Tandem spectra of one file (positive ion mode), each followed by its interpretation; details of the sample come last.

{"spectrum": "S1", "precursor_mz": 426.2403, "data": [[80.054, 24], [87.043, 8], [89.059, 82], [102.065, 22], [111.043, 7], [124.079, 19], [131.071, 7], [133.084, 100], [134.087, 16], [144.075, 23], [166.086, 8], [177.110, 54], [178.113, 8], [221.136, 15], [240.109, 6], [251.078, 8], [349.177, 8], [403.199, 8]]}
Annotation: Ion C24H32N3O4+, likely [M+H]+ of C24H31N3O4; structure open. This scan alone may not settle the call. Estimated probability 0.73. RT 4.2 min.
Peak formulas, by exact mass: 87.043: C4H7O2+; 102.065: C3H8N3O+; 111.043: C6H7O2+; 131.071: C6H11O3+; 166.086: C9H12NO2+; 349.177: C23H25O3+ (loss of CH7N3O)
Structure candidates for C24H31N3O4 [M+H]+, most likely first: 0.18 Phe-Leu-Phe, CC(C)CC(NC(=O)C(N)Cc1ccccc1)C(=O)NC(Cc1ccccc1)C(=O)O; 0.10 Leu-Phe-Phe, CC(C)CC(N)C(=O)NC(Cc1ccccc1)C(=O)NC(Cc1ccccc1)C(=O)O; 0.03 Phe-Phe-Leu, CC(C)CC(NC(=O)C(Cc1ccccc1)NC(=O)C(N)Cc1ccccc1)C(=O)O; 0.69 something else

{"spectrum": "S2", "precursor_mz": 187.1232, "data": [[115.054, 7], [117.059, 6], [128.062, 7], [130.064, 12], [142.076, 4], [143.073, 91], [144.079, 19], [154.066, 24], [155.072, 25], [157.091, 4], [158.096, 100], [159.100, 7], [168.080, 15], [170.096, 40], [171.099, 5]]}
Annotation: [M+H]+ of C12H14N2; best candidate, uncertain: Tetrahydroharman, CC1NCCc2c1[nH]c1ccccc21. Estimated probability 0.63. RT 3.0 min.
Peak formulas, by exact mass: 115.054: C9H7+ (loss of C3H8N2); 158.096: C11H12N+ (loss of CH3N); 170.096: C12H12N+ (loss of NH3)
Structure candidates for C12H14N2 [M+H]+, most likely first: 0.63 Tetrahydroharman, CC1NCCc2c1[nH]c1ccccc21; 0.06 1-methyl-2,3,4,5-tetrahydro-1H-pyrido[4,3-b]indole, CC1NCCc2[nH]c3ccccc3c21; 0.31 something else

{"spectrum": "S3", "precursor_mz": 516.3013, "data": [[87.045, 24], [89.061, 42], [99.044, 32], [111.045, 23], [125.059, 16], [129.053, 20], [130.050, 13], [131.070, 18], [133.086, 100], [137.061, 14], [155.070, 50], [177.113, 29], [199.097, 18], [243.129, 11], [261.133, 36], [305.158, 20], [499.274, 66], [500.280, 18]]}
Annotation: Ion C22H46NO12+, likely [M+NH4]+ of C22H42O12; structure open. Estimated probability 0.90. RT 3.6 min.
Peak formulas, by exact mass: 87.045: C4H7O2+; 89.061: C4H9O2+; 99.044: C5H7O2+; 111.045: C6H7O2+; 125.059: C7H9O2+; 131.070: C6H11O3+; 133.086: C6H13O3+; 137.061: C8H9O2+; 155.070: C8H11O3+; 199.097: C10H15O4+; 261.133: C12H21O6+; 499.274: C22H43O12+ (loss of NH3)
Structure candidates for C22H42O12 [M+NH4]+, most likely first: 0.35 OCCOCCOCCOCCOC1COC2C(OCCOCCOCCOCCO)COC12; 0.16 O=C(CCCCC(=O)OCCOCCOCCOCCO)OCCOCCOCCOCCO; 0.49 something else

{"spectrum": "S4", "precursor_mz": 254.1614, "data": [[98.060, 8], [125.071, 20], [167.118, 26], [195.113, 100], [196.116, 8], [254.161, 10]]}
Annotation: Tentatively Verpacamide A, NC(N)=NCCCC1NC(=O)C2CCCN2C1=O or a related isomer (C11H19N5O2, [M+H]+). Class: Carboxylic acids and derivatives. Estimated probability 0.68. RT 0.4 min.
Peak formulas, by exact mass: 98.060: C5H8NO+ (loss of C6H12N4O); 125.071: C6H9N2O+ (loss of C5H11N3O); 167.118: C9H15N2O+ (loss of C2H5N3O); 195.113: C10H15N2O2+ (loss of CH5N3); 254.161: C11H20N5O2+ (precursor)
Structure candidates for C11H19N5O2 [M+H]+, most likely first: 0.68 Verpacamide A, NC(N)=NCCCC1NC(=O)C2CCCN2C1=O; 0.32 something else

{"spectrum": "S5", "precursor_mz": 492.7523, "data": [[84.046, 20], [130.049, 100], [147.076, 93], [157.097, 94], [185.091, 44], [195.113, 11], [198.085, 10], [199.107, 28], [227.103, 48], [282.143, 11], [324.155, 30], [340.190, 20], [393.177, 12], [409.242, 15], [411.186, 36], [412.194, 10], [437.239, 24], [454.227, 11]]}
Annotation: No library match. No formula scored well. RT 3.4 min.

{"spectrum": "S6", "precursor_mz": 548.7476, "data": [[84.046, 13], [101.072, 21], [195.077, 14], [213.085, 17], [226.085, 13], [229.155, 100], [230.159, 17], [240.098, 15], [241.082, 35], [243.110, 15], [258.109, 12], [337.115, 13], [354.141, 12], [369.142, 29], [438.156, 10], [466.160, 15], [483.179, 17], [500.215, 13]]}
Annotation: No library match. No formula scored well. Fragments with one fitting formula: 101.072 C4H9N2O+, 84.046 C4H6NO+. RT 3.3 min.

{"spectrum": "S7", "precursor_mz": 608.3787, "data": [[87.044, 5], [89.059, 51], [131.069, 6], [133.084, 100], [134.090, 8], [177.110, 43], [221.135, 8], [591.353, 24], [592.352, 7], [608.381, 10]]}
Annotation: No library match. No formula scored well. Neutral losses: NH3 to 591.353. Fragments with one fitting formula: 89.059 C4H9O2+. Commonly read as 89.059 (polyethylene glycol unit), though other structures fit. RT 3.9 min.

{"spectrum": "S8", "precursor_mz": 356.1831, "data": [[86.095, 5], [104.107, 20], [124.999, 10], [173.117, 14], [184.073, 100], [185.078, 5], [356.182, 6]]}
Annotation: Likely the lipid LPC 6:0 (C14H30NO7P, [M+H]+). Estimated probability 0.75. RT 3.4 min.
Peak formulas, by exact mass: 86.095: C5H12N+; 104.107: C5H14NO+; 124.999: C2H6O4P+; 173.117: C9H17O3+ (loss of C5H14NO4P); 184.073: C5H15NO4P+ (loss of C9H16O3); 356.182: C14H31NO7P+ (precursor)

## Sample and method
Source given for the study: food fermentation metagenome
Acquired on: maXis
Preparation in this study: Standard ethanol extraction; C18 reversed-phase UHPLC, Bruker maXis Impact, positive polarity data-dependent LC-MS/MS.
Sample: dose: 14 uL injection; method: maXis Impact, C18 RP-UHPLC, positive mode LC-MS/MS; extract: ethanol; material: Yogurt_plain_NS_as_to_type_of_milk; food description: yogurt sample; oikos; Costco
Title: GFOP - Food - Plate4 fermented
